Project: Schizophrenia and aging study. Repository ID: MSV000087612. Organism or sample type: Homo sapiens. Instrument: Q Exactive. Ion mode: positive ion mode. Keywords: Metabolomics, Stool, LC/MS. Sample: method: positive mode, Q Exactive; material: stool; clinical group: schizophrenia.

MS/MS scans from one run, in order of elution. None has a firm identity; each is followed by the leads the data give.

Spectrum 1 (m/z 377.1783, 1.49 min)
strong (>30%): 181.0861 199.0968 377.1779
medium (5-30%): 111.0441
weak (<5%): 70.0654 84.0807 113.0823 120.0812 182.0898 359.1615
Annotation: Low-mass fragments fit 120.0812 C8H10N+, 113.0823 C4H9N4+, 111.0441 C6H7O2+, 84.0807 C5H10N+, 70.0654 C4H8N+.

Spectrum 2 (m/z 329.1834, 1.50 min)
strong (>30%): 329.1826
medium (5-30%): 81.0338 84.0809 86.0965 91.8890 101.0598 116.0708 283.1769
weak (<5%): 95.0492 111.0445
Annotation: Best ion formula, uncertain: C17H26N2NaO3+.
Fragment ions: 329.1826 C17H26N2NaO3+ (precursor); 283.1769 C16H24N2NaO+; 116.0708 C5H10NO2+; 111.0445 C6H7O2+; 101.0598 C5H9O2+; 95.0492 C6H7O+; 86.0965 C5H12N+; 84.0809 C5H10N+; 81.0338 C5H5O+

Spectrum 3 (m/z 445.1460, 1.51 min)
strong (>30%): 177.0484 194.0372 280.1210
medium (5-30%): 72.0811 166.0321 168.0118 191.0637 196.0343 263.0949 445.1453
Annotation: Tentatively CS(=O)c1ccccc1C(=N)N1CCN(CCc2cc3c(cc2Cl)NC(=O)C3)CC1 or a related isomer (C22H25ClN4O2S, [M+H]+).
Chance of each structure for C22H25ClN4O2S [M+H]+: CS(=O)c1ccccc1C(=N)N1CCN(CCc2cc3c(cc2Cl)NC(=O)C3)CC1, p=36%; other, p=64%
Fragment ions: 445.1453 C22H26ClN4O2S+ (precursor); 280.1210 C14H19ClN3O+; 263.0949 C14H16ClN2O+; 196.0343 C13H8S+•; 194.0372 C10H9ClNO+; 191.0637 C10H11N2S+; 177.0484 C9H9N2S+; 168.0118 C7H6NO2S+; 166.0321 C8H8NOS+; 72.0811 C4H10N+

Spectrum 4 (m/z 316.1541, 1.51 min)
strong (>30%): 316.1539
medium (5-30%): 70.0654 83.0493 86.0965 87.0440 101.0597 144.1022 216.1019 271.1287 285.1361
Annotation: Likely formula C18H21NO4 ([M+H]+, ion C18H22NO4+).
Fragment ions: 316.1539 C18H22NO4+ (precursor); 285.1361 C17H19NO3+•; 216.1019 C13H14NO2+; 144.1022 C7H14NO2+; 101.0597 C5H9O2+; 87.0440 C4H7O2+; 86.0965 C5H12N+; 83.0493 C5H7O+; 70.0654 C4H8N+

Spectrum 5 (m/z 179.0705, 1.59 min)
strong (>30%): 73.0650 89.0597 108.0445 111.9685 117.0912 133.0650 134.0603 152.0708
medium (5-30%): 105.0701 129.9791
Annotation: Likely formula C10H10O3 ([M+H]+, ion C10H11O3+). Much of the strong signal is not assigned to this ion.

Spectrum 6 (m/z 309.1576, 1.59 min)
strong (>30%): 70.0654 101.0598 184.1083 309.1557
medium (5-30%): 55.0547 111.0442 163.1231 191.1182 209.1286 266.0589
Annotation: Low-mass fragments fit 163.1231 C10H15N2+, 111.0442 C6H7O2+, 101.0598 C5H9O2+, 70.0654 C4H8N+, 55.0547 C4H7+. Possible markers: 70.0654 (proline immonium).

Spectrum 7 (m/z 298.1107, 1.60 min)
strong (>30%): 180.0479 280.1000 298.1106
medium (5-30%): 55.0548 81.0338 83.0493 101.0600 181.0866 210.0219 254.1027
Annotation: Likely formula C14H19NO4S ([M+H]+, ion C14H20NO4S+).
Fragment ions: 298.1106 C14H20NO4S+ (precursor); 280.1000 C14H18NO3S+; 210.0219 C9H8NO3S+; 181.0866 C10H13O3+; 180.0479 C9H10NOS+; 101.0600 C5H9O2+; 83.0493 C5H7O+; 81.0338 C5H5O+; 55.0548 C4H7+

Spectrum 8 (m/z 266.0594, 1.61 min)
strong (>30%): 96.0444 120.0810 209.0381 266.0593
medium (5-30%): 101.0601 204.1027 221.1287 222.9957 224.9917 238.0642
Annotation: Best ion formula, uncertain: C11H12N3O3S+.
Fragment ions: 266.0593 C11H12N3O3S+ (precursor); 238.0642 C10H12N3O2S+; 209.0381 C9H9N2O2S+; 120.0810 C8H10N+; 101.0601 C5H9O2+; 96.0444 C5H6NO+

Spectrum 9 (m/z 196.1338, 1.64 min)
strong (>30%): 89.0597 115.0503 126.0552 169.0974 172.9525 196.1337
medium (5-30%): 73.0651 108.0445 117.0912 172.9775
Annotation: Best ion formula, uncertain: C11H18NO2+.
Fragment ions: 196.1337 C11H18NO2+ (precursor); 126.0552 C6H8NO2+; 117.0912 C6H13O2+; 108.0445 C6H6NO+; 73.0651 C4H9O+

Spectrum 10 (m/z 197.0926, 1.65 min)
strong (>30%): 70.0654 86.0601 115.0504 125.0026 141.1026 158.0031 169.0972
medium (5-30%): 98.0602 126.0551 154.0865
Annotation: Composition C9H13N2O3+; not identified further. A better scan would help confirm this.
Chance of each structure for C9H14N2O4 [M+H-H2O]+: 4-(4,4-dimethyl-2,5-dioxoimidazolidin-1-yl)butanoic acid, CC1(C)NC(=O)N(CCCC(=O)O)C1=O, p=10%; other, p=90%
Fragment ions: 169.0972 C8H13N2O2+; 154.0865 C8H12NO2+; 141.1026 C7H13N2O+; 126.0551 C6H8NO2+; 115.0504 C4H7N2O2+; 98.0602 C5H8NO+; 86.0601 C4H8NO+; 70.0654 C4H8N+

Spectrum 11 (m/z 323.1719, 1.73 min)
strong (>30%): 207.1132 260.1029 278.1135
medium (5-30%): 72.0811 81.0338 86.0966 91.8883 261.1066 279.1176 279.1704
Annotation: Tentative formulas, best first: C15H23N4O4+ (72% of fragment height). Neutral losses: C2H7N to 278.1135. Low-mass fragments fit 86.0966 C5H12N+, 81.0338 C5H5O+, 72.0811 C4H10N+.

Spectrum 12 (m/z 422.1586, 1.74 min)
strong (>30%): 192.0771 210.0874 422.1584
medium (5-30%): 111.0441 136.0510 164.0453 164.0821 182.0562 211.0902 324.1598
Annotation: Tentatively O=c1n(CCCN2CCN(c3ccc(O)c(Cl)c3)CC2)nc2n1C=CC(O)C2O (C19H24ClN5O4, [M+H]+). Likely class: Diazinanes.
Chance of each structure for C19H24ClN5O4 [M+H]+: O=c1n(CCCN2CCN(c3ccc(O)c(Cl)c3)CC2)nc2n1C=CC(O)C2O, p=61%; other, p=39%
Fragment ions: 422.1584 C19H25ClN5O4+ (precursor); 324.1598 C15H23ClN5O+; 210.0874 C9H12N3O3+; 192.0771 C9H10N3O2+; 182.0562 C7H8N3O3+; 164.0821 C8H10N3O+; 164.0453 C7H6N3O2+; 136.0510 C6H6N3O+

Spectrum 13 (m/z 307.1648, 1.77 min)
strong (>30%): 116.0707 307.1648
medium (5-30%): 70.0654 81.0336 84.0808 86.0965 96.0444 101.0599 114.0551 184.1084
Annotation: Best ion formula, uncertain: C16H23N2O4+.
Fragment ions: 307.1648 C16H23N2O4+ (precursor); 116.0707 C5H10NO2+; 114.0551 C5H8NO2+; 101.0599 C5H9O2+; 96.0444 C5H6NO+; 86.0965 C5H12N+; 84.0808 C5H10N+; 81.0336 C5H5O+; 70.0654 C4H8N+

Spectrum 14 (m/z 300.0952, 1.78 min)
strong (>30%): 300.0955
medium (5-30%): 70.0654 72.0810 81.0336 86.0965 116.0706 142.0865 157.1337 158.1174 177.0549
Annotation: Best ion formula, uncertain: C13H15N3NaO4+. This ion alone may not settle the call.
Fragment ions: 300.0955 C13H15N3NaO4+ (precursor); 177.0549 C10H9O3+; 142.0865 C7H12NO2+; 116.0706 C5H10NO2+; 86.0965 C5H12N+; 81.0336 C5H5O+; 72.0810 C4H10N+; 70.0654 C4H8N+

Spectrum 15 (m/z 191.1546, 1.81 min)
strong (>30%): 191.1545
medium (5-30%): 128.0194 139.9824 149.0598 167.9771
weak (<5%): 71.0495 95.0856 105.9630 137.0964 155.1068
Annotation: Low-mass fragments fit 95.0856 C7H11+.
